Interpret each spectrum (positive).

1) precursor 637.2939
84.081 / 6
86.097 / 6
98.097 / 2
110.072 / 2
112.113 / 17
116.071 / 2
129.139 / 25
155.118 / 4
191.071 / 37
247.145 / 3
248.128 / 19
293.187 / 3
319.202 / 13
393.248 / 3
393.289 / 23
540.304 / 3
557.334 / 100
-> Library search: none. No confident formula. Low-mass fragments fit 129.139 C7H17N2+, 112.113 C7H14N+, 86.097 C5H12N+, 84.081 C5H10N+. Retention time: 3.6 min.

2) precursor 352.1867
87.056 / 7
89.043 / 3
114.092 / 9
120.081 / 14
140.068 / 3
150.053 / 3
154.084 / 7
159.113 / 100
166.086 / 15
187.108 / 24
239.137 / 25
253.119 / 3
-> Ion C17H26N3O5+, likely [M+H]+ of C17H25N3O5; structure open. Likely class: Polypeptides. (p = 0.99). Retention time: 3.5 min.
Peak assignments: 87.056 C3H7N2O+; 114.092 C6H12NO+; 120.081 C8H10N+; 159.113 C7H15N2O2+; 166.086 C9H12NO2+; 187.108 C8H15N2O3+
Ranked candidates for C17H25N3O5 [M+H]+: Ser-Val-Phe, CC(C)C(NC(=O)C(N)CO)C(=O)NC(Cc1ccccc1)C(=O)O, p=24%; Val-Ser-Phe, CC(C)C(N)C(=O)NC(CO)C(=O)NC(Cc1ccccc1)C(=O)O, p=4%; none of these, p=72%

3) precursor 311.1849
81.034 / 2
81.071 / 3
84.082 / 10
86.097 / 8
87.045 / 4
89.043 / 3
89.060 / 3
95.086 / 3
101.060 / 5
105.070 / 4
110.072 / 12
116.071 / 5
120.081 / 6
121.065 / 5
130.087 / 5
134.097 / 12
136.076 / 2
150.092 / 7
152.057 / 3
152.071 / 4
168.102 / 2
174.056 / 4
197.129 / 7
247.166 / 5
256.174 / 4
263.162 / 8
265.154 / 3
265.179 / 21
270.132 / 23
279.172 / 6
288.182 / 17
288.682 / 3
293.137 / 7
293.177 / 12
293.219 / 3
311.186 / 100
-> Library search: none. No confident formula. Losses from the precursor: CH2O2 to 265.179. Low-mass fragments fit 150.092 C9H12NO+, 136.076 C8H10NO+, 134.097 C9H12N+, 130.087 C6H12NO2+, 121.065 C8H9O+, 120.081 C8H10N+, 116.071 C5H10NO2+, 105.070 C8H9+, 101.060 C5H9O2+, 95.086 C7H11+, 89.060 C4H9O2+, 87.045 C4H7O2+, 86.097 C5H12N+, 84.082 C5H10N+, 81.071 C6H9+, 81.034 C5H5O+. Often a marker: 120.081 (phenylalanine immonium), 86.097 (leucine or isoleucine immonium), 84.082 (lysine or pipecolate immonium); isomers are possible. Retention time: 3.6 min.

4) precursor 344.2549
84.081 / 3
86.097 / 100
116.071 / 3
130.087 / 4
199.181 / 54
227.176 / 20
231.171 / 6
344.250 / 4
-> Tentatively Leu-Ile-Val, CCC(C)C(NC(=O)C(N)CC(C)C)C(=O)NC(C(=O)O)C(C)C or a related isomer (C17H33N3O4, [M+H]+). (p = 0.52). Retention time: 3.6 min.
Peak assignments: 86.097 C5H12N+; 199.181 C11H23N2O+; 227.176 C12H23N2O2+; 231.171 C11H23N2O3+
Ranked candidates for C17H33N3O4 [M+H]+: Ile-Ile-Val, CCC(C)C(N)C(=O)NC(C(=O)NC(C(=O)O)C(C)C)C(C)CC, p=18%; Leu-Ile-Val, CCC(C)C(NC(=O)C(N)CC(C)C)C(=O)NC(C(=O)O)C(C)C, p=7%; Ile-Leu-Val, CCC(C)C(N)C(=O)NC(CC(C)C)C(=O)NC(C(=O)O)C(C)C, p=7%; Leu-Leu-Val, CC(C)CC(N)C(=O)NC(CC(C)C)C(=O)NC(C(=O)O)C(C)C, p=5%; none of these, p=63%

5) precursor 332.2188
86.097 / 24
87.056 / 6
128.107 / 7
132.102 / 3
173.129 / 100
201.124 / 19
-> Tentatively Ser-Ile-Leu, CCC(C)C(NC(=O)C(N)CO)C(=O)NC(CC(C)C)C(=O)O or a related isomer (C15H29N3O5, [M+H]+). (p = 0.51). Retention time: 3.6 min.
Peak assignments: 86.097 C5H12N+; 87.056 C3H7N2O+; 128.107 C7H14NO+; 173.129 C8H17N2O2+; 201.124 C9H17N2O3+
Ranked candidates for C15H29N3O5 [M+H]+: Ser-Ile-Ile, CCC(C)C(NC(=O)C(NC(=O)C(N)CO)C(C)CC)C(=O)O, p=16%; Ser-Ile-Leu, CCC(C)C(NC(=O)C(N)CO)C(=O)NC(CC(C)C)C(=O)O, p=10%; Ser-Leu-Leu, CC(C)CC(NC(=O)C(CC(C)C)NC(=O)C(N)CO)C(=O)O, p=4%; Ser-Leu-Ile, CCC(C)C(NC(=O)C(CC(C)C)NC(=O)C(N)CO)C(=O)O, p=4%; none of these, p=66%

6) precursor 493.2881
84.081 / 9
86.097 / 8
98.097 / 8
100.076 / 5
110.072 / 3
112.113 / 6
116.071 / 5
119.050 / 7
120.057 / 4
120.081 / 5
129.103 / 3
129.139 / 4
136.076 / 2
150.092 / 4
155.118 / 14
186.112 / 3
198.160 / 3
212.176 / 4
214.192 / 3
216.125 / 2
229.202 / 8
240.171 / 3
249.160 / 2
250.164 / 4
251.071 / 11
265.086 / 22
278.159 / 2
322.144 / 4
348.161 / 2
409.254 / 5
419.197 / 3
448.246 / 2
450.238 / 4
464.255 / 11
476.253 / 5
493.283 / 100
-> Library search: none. No confident formula. Low-mass fragments fit 155.118 C8H15N2O+, 150.092 C9H12NO+, 136.076 C8H10NO+, 129.139 C7H17N2+, 129.103 C6H13N2O+, 120.081 C8H10N+, 116.071 C5H10NO2+, 112.113 C7H14N+, 100.076 C5H10NO+, 98.097 C6H12N+, 86.097 C5H12N+, 84.081 C5H10N+. Often a marker: 120.081 (phenylalanine immonium), 86.097 (leucine or isoleucine immonium), 84.081 (lysine or pipecolate immonium); isomers are possible. Retention time: 3.6 min.

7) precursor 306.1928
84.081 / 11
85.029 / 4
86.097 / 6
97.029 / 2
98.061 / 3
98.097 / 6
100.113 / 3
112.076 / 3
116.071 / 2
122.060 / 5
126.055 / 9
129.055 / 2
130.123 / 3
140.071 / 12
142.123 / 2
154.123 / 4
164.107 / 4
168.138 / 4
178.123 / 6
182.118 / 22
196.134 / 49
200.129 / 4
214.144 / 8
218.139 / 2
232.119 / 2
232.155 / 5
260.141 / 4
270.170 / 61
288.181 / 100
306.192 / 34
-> Best ion formula, uncertain: C14H28NO6+. Another ion of the same compound would help confirm this. (p = 0.67). Retention time: 3.5 min.
Peak assignments: 84.081 C5H10N+; 86.097 C5H12N+; 98.097 C6H12N+; 122.060 C7H8NO+; 126.055 C6H8NO2+; 140.071 C7H10NO2+; 178.123 C11H16NO+; 196.134 C11H18NO2+; 214.144 C11H20NO3+ loss of C3H8O3; 232.155 C11H22NO4+ loss of C3H6O2; 270.170 C14H24NO4+ loss of 2 H2O; 288.181 C14H26NO5+ loss of H2O; 306.192 C14H28NO6+ precursor

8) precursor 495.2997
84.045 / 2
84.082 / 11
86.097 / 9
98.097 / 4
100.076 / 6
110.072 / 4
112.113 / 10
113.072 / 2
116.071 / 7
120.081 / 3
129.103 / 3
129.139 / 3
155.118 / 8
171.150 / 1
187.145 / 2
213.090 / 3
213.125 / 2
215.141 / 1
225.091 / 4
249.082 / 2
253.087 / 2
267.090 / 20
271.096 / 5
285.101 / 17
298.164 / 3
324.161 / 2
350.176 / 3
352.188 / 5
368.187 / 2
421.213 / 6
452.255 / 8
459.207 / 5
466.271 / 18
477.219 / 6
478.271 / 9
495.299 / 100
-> Best ion formula, uncertain: C28H39N4O4+. This scan alone may not settle the call. (p = 0.72). Retention time: 3.5 min.
Peak assignments: 84.045 C4H6NO+; 84.082 C5H10N+; 86.097 C5H12N+; 98.097 C6H12N+; 100.076 C5H10NO+; 110.072 C5H8N3+; 112.113 C7H14N+; 113.072 C5H9N2O+; 116.071 C5H10NO2+; 120.081 C8H10N+; 129.103 C6H13N2O+; 129.139 C7H17N2+; 155.118 C8H15N2O+; 171.150 C9H19N2O+; 187.145 C9H19N2O2+; 213.090 C12H11N3O+•; 213.125 C10H17N2O3+; 225.091 C15H13O2+; 253.087 C16H13O3+; 267.090 C16H13NO3+•; 271.096 C16H15O4+; 285.101 C16H15NO4+•; 298.164 C13H22N4O4+•; 324.161 C20H22NO3+; 350.176 C22H24NO3+; 368.187 C22H26NO4+; 421.213 C25H29N2O4+ loss of C3H10N2; 452.255 C26H34N3O4+ loss of C2H5N; 466.271 C27H36N3O4+ loss of CH3N; 478.271 C28H36N3O4+ loss of NH3; 495.299 C28H39N4O4+ precursor
Ranked candidates for C28H38N4O4 [M+H]+: O=C1CC2NCCCNCCCCN(CCCN1)C(=O)CCc1ccc(O)c(c1)Oc1ccc2cc1 (in silico), p=11%; none of these, p=89%

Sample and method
Source: Mus musculus
Acquired on: Q Exactive
Study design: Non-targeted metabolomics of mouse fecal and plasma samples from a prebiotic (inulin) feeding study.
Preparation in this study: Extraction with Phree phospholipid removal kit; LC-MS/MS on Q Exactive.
Material: feces
Treatment: inulin prebiotic
Extract: Phree phospholipid removal kit
Data set: Plasma and Fecal Samples
